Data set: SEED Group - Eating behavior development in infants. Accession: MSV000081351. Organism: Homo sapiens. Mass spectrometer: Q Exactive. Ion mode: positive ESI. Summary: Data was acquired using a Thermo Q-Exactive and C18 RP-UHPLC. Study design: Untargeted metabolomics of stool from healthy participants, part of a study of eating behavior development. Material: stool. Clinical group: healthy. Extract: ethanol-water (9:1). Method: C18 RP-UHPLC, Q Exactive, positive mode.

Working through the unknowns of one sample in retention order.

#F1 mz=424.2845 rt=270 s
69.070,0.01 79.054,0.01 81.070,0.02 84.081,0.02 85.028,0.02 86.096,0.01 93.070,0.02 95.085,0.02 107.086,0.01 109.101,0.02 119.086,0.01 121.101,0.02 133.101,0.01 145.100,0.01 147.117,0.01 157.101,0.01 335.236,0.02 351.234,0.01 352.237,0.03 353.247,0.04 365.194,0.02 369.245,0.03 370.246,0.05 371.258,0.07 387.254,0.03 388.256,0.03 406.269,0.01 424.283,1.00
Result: Best ion formula, uncertain: C27H38NO3+. A better scan would help confirm this. (p = 0.77).
Fragment ions: m/z 69.070 C5H9+; m/z 79.054 C6H7+; m/z 81.070 C6H9+; m/z 84.081 C5H10N+; m/z 85.028 C4H5O2+; m/z 86.096 C5H12N+; m/z 93.070 C7H9+; m/z 95.085 C7H11+; m/z 107.086 C8H11+; m/z 109.101 C8H13+; m/z 119.086 C9H11+; m/z 121.101 C9H13+; m/z 147.117 C11H15+; m/z 157.101 C12H13+; m/z 335.236 C24H31O+ (loss of C3H7NO2); m/z 353.247 C24H33O2+ (loss of C3H5NO); m/z 369.245 C27H31N+•; m/z 371.258 C24H35O3+ (loss of C3H3N); m/z 387.254 C27H33NO+•; m/z 424.283 C27H38NO3+ precursor
Chance of each structure for C27H37NO3 [M+H]+: CC1c2ccc3c(c2C2(O)CC4CCC1N2C4)CC1C3CC(O)C2CC(O)CCC21C (0.10); something else (0.90)

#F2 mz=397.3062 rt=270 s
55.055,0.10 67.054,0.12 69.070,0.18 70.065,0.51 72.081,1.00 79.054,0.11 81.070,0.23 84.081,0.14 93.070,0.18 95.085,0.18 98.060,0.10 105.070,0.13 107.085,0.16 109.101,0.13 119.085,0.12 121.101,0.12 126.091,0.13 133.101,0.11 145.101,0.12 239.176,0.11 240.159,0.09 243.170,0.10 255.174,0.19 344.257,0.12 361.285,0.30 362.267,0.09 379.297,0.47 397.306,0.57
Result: Likely formula C22H40N2O4 ([M+H]+, ion C22H41N2O4+). (p = 0.80).
Fragment ions: m/z 55.055 C4H7+; m/z 67.054 C5H7+; m/z 69.070 C5H9+; m/z 70.065 C4H8N+; m/z 72.081 C4H10N+; m/z 79.054 C6H7+; m/z 81.070 C6H9+; m/z 84.081 C5H10N+; m/z 93.070 C7H9+; m/z 95.085 C7H11+; m/z 98.060 C5H8NO+; m/z 105.070 C8H9+; m/z 107.085 C8H11+; m/z 109.101 C8H13+; m/z 119.085 C9H11+; m/z 121.101 C9H13+; m/z 126.091 C7H12NO+; m/z 145.101 C11H13+; m/z 239.176 C13H23N2O2+; m/z 240.159 C13H22NO3+; m/z 243.170 C12H23N2O3+; m/z 344.257 C22H34NO2+ (loss of 2 H2O + NH3); m/z 361.285 C22H37N2O2+ (loss of 2 H2O); m/z 362.267 C22H36NO3+ (loss of H2O + NH3); m/z 397.306 C22H41N2O4+ precursor

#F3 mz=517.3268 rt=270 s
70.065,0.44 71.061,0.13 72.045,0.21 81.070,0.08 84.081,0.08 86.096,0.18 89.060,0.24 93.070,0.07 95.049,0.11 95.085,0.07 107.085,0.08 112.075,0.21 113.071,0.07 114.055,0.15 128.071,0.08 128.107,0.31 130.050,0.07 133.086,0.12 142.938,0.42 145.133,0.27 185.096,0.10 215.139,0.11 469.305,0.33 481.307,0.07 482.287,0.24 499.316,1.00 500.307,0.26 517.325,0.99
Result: Best ion formula, uncertain: C29H45N2O6+. (p = 0.83).
Fragment ions: m/z 70.065 C4H8N+; m/z 71.061 C3H7N2+; m/z 72.045 C3H6NO+; m/z 81.070 C6H9+; m/z 84.081 C5H10N+; m/z 86.096 C5H12N+; m/z 93.070 C7H9+; m/z 95.049 C6H7O+; m/z 95.085 C7H11+; m/z 107.085 C8H11+; m/z 112.075 C6H10NO+; m/z 113.071 C5H9N2O+; m/z 114.055 C5H8NO2+; m/z 128.071 C6H10NO2+; m/z 128.107 C7H14NO+; m/z 130.050 C5H8NO3+; m/z 145.133 C7H17N2O+; m/z 185.096 C13H13O+; m/z 215.139 C10H19N2O3+; m/z 469.305 C28H41N2O4+ (loss of CH4O2); m/z 481.307 C29H41N2O4+ (loss of 2 H2O); m/z 499.316 C29H43N2O5+ (loss of H2O); m/z 517.325 C29H45N2O6+ precursor

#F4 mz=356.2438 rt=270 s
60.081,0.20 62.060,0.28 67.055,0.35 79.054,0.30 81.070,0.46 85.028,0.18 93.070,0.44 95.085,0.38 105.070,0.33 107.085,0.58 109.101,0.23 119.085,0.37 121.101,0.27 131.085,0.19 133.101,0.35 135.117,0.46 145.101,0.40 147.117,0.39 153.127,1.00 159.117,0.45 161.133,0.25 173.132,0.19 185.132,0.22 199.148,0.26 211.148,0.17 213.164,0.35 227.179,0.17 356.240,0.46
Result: Likely formula C19H33NO5 ([M+H]+, ion C19H34NO5+). A better scan would help confirm this. (p = 0.73).
Fragment ions: m/z 60.081 C3H10N+; m/z 62.060 C2H8NO+; m/z 67.055 C5H7+; m/z 79.054 C6H7+; m/z 81.070 C6H9+; m/z 85.028 C4H5O2+; m/z 93.070 C7H9+; m/z 95.085 C7H11+; m/z 105.070 C8H9+; m/z 107.085 C8H11+; m/z 109.101 C8H13+; m/z 119.085 C9H11+; m/z 121.101 C9H13+; m/z 131.085 C10H11+; m/z 135.117 C10H15+; m/z 145.101 C11H13+; m/z 147.117 C11H15+; m/z 153.127 C10H17O+; m/z 159.117 C12H15+; m/z 161.133 C12H17+; m/z 173.132 C13H17+; m/z 185.132 C14H17+; m/z 211.148 C16H19+; m/z 213.164 C16H21+; m/z 227.179 C17H23+; m/z 356.240 C19H34NO5+ precursor

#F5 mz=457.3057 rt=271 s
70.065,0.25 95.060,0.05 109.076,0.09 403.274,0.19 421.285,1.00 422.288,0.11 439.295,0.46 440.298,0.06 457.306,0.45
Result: Likely formula C27H40N2O4 ([M+H]+, ion C27H41N2O4+). (p = 0.73).
Fragment ions: m/z 70.065 C4H8N+; m/z 95.060 C5H7N2+; m/z 109.076 C6H9N2+; m/z 403.274 C27H35N2O+ (loss of 3 H2O); m/z 421.285 C27H37N2O2+ (loss of 2 H2O); m/z 439.295 C27H39N2O3+ (loss of H2O); m/z 457.306 C27H41N2O4+ precursor

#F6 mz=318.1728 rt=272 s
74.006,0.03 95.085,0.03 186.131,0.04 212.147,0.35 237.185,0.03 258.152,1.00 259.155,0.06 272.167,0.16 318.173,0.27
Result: Likely formula C15H27NO4S ([M+H]+, ion C15H28NO4S+). Class: Carboxylic acids and derivatives. (p = 0.81).
Fragment ions: m/z 212.147 C12H22NS+; m/z 258.152 C13H24NO2S+ (loss of C2H4O2); m/z 272.167 C14H26NO2S+ (loss of CH2O2); m/z 318.173 C15H28NO4S+ precursor

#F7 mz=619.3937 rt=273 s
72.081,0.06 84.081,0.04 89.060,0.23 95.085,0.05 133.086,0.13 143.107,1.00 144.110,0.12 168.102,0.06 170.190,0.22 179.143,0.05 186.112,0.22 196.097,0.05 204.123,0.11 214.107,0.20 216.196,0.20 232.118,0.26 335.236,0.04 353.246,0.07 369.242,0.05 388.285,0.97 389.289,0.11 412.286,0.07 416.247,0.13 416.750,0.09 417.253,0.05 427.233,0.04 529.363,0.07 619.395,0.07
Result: Small ions: 170.190 C11H24N+, 143.107 C8H15O2+, 89.060 C4H9O2+, 72.081 C4H10N+. Tentative formulas, best first: C34H55N2O8+, score 0.42. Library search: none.

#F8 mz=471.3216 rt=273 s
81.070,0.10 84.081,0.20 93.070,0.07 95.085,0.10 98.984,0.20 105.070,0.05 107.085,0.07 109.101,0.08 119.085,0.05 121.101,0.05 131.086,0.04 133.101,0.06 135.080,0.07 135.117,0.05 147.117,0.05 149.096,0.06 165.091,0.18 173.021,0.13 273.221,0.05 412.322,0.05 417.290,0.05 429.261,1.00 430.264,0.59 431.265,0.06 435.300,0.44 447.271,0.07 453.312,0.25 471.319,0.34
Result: Best ion formula, uncertain: C28H43N2O4+. Another ion of the same compound would help confirm this. Some main peaks are unassigned, so the spectrum may be mixed.

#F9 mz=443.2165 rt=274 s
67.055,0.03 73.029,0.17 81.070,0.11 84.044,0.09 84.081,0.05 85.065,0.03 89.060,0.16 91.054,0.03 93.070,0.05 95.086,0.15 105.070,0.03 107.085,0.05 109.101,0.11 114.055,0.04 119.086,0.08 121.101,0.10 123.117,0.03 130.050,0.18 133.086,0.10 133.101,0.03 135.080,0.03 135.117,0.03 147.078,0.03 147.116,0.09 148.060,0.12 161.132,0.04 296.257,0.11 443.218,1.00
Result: Best ion formula, uncertain: C24H31N2O6+. This spectrum alone may not be enough to confirm it. (p = 0.53).
Fragment ions: m/z 67.055 C5H7+; m/z 73.029 C3H5O2+; m/z 81.070 C6H9+; m/z 84.044 C4H6NO+; m/z 84.081 C5H10N+; m/z 85.065 C5H9O+; m/z 91.054 C7H7+; m/z 93.070 C7H9+; m/z 95.086 C7H11+; m/z 105.070 C8H9+; m/z 107.085 C8H11+; m/z 109.101 C8H13+; m/z 114.055 C5H8NO2+; m/z 119.086 C9H11+; m/z 121.101 C9H13+; m/z 123.117 C9H15+; m/z 130.050 C5H8NO3+; m/z 135.080 C9H11O+; m/z 135.117 C10H15+; m/z 147.116 C11H15+; m/z 148.060 C5H10NO4+; m/z 161.132 C12H17+; m/z 443.218 C24H31N2O6+ precursor

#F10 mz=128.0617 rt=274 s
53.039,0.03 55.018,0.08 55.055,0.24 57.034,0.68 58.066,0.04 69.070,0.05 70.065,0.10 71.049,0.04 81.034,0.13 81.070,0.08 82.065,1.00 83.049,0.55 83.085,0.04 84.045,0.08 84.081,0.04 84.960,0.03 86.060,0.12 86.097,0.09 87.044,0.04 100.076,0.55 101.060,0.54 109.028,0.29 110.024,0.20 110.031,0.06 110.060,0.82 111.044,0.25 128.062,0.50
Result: Formula: undetermined. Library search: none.

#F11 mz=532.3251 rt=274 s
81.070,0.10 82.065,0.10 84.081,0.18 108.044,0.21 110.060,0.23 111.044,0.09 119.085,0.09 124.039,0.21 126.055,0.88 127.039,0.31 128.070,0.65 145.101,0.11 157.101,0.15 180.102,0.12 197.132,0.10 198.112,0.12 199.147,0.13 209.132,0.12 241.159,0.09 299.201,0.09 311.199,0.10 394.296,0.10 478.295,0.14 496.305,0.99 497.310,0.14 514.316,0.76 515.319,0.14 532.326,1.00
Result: Best ion formula, uncertain: C30H46NO7+. (p = 0.63).
Fragment ions: m/z 81.070 C6H9+; m/z 82.065 C5H8N+; m/z 84.081 C5H10N+; m/z 108.044 C6H6NO+; m/z 110.060 C6H8NO+; m/z 111.044 C6H7O2+; m/z 119.085 C9H11+; m/z 124.039 C6H6NO2+; m/z 126.055 C6H8NO2+; m/z 127.039 C6H7O3+; m/z 128.070 C6H10NO2+; m/z 145.101 C11H13+; m/z 157.101 C12H13+; m/z 180.102 C10H14NO2+; m/z 197.132 C15H17+; m/z 198.112 C10H16NO3+; m/z 199.147 C15H19+; m/z 209.132 C16H17+; m/z 241.159 C17H21O+; m/z 299.201 C20H27O2+; m/z 394.296 C23H40NO4+; m/z 478.295 C30H40NO4+ (loss of 3 H2O); m/z 496.305 C30H42NO5+ (loss of 2 H2O); m/z 514.316 C30H44NO6+ (loss of H2O); m/z 532.326 C30H46NO7+ precursor

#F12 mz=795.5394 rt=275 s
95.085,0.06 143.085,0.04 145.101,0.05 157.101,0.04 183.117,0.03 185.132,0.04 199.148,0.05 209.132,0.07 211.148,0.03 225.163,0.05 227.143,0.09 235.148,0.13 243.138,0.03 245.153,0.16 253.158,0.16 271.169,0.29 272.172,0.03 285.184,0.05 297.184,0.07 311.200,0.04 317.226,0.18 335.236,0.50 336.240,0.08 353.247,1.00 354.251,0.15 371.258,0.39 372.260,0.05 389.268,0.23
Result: Best ion formula, uncertain: C48H75O9+. Another ion of the same compound would help confirm this. (p = 0.79).
Fragment ions: m/z 95.085 C7H11+; m/z 143.085 C11H11+; m/z 145.101 C11H13+; m/z 157.101 C12H13+; m/z 199.148 C15H19+; m/z 209.132 C16H17+; m/z 225.163 C17H21+; m/z 227.143 C16H19O+; m/z 235.148 C18H19+; m/z 245.153 C16H21O2+; m/z 253.158 C18H21O+; m/z 271.169 C18H23O2+; m/z 285.184 C19H25O2+; m/z 297.184 C20H25O2+; m/z 311.200 C21H27O2+; m/z 317.226 C24H29+; m/z 335.236 C24H31O+; m/z 353.247 C24H33O2+; m/z 371.258 C24H35O3+; m/z 389.268 C24H37O4+

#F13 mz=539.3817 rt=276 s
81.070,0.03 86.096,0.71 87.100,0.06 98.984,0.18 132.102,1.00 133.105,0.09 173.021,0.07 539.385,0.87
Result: Small ions: 132.102 C6H14NO2+, 86.096 C5H12N+. Tentative formulas, best first: C26H56N2O7P+, score 0.15. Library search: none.

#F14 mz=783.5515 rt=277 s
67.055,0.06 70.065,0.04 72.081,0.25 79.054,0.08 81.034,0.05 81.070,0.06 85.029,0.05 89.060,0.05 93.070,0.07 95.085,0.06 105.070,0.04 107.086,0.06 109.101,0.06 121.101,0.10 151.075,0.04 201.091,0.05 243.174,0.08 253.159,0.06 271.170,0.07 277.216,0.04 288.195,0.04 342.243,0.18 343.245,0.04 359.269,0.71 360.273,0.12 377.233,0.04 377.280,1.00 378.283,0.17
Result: Small ions: 121.101 C9H13+, 109.101 C8H13+, 107.086 C8H11+, 95.085 C7H11+, 93.070 C7H9+, 85.029 C4H5O2+, 81.070 C6H9+, 81.034 C5H5O+, 79.054 C6H7+, 72.081 C4H10N+, 67.055 C5H7+. Formula: undetermined. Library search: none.

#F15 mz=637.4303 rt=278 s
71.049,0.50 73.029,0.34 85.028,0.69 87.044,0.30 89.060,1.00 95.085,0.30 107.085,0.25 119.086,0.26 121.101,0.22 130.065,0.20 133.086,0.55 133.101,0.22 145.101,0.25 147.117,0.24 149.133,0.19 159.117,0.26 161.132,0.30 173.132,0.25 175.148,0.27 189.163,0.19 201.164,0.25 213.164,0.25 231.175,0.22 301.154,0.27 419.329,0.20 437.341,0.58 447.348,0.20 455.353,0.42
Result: Small ions: 173.132 C13H17+, 161.132 C12H17+, 159.117 C12H15+, 149.133 C11H17+, 147.117 C11H15+, 145.101 C11H13+, 130.065 C9H8N+, 121.101 C9H13+, 119.086 C9H11+, 107.085 C8H11+, 95.085 C7H11+, 89.060 C4H9O2+, 87.044 C4H7O2+, 85.028 C4H5O2+, 73.029 C3H5O2+, 71.049 C4H7O+. Formula: undetermined. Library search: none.

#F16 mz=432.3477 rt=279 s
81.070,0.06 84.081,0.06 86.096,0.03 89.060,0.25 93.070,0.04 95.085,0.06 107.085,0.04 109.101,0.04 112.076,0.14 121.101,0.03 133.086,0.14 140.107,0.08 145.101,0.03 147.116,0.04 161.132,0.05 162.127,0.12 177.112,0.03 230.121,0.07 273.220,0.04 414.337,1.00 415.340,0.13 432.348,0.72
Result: Likely formula C27H45NO3 ([M+H]+, ion C27H46NO3+). (p = 0.89).
Fragment ions: m/z 81.070 C6H9+; m/z 84.081 C5H10N+; m/z 95.085 C7H11+; m/z 109.101 C8H13+; m/z 112.076 C6H10NO+; m/z 140.107 C8H14NO+; m/z 161.132 C12H17+; m/z 162.127 C11H16N+; m/z 414.337 C27H44NO2+ (loss of H2O); m/z 432.348 C27H46NO3+ precursor

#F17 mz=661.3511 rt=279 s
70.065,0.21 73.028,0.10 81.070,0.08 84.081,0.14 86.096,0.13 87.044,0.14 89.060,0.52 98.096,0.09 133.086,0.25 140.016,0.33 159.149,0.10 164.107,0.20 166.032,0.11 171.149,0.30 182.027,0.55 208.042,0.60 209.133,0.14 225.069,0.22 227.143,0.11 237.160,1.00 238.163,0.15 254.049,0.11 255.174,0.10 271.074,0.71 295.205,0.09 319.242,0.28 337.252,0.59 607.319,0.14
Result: Precursor loses 3 H2O to 607.319. Small ions: 171.149 C9H19N2O+, 164.107 C10H14NO+, 159.149 C8H19N2O+, 98.096 C6H12N+, 89.060 C4H9O2+, 87.044 C4H7O2+, 86.096 C5H12N+, 84.081 C5H10N+, 81.070 C6H9+, 73.028 C3H5O2+, 70.065 C4H8N+. Formula: undetermined. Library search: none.

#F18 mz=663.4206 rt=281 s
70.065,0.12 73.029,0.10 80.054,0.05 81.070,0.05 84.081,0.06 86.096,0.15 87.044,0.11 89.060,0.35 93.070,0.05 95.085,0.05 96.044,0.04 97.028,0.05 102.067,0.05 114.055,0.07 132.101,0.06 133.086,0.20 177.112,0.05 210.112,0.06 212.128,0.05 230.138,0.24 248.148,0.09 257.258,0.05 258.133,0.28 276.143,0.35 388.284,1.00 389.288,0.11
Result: Small ions: 114.055 C5H8NO2+, 97.028 C5H5O2+, 95.085 C7H11+, 93.070 C7H9+, 89.060 C4H9O2+, 87.044 C4H7O2+, 86.096 C5H12N+, 84.081 C5H10N+, 81.070 C6H9+, 73.029 C3H5O2+, 70.065 C4H8N+. Tentative formulas, best first: C36H59N2O9+, score 0.28. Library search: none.

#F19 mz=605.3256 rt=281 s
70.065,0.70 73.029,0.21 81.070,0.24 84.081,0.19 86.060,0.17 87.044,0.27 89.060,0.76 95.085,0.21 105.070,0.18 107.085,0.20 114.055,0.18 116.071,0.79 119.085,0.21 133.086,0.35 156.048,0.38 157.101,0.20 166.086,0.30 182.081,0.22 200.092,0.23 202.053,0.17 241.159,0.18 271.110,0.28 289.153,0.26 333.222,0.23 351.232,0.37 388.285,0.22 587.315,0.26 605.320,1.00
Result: Precursor loses H2O to 587.315. Small ions: 157.101 C12H13+, 119.085 C9H11+, 116.071 C5H10NO2+, 114.055 C5H8NO2+, 107.085 C8H11+, 105.070 C8H9+, 95.085 C7H11+, 89.060 C4H9O2+, 87.044 C4H7O2+, 86.060 C4H8NO+, 84.081 C5H10N+, 81.070 C6H9+, 73.029 C3H5O2+, 70.065 C4H8N+. Tentative formulas, best first: C32H49N2O7S+, score 0.22. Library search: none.
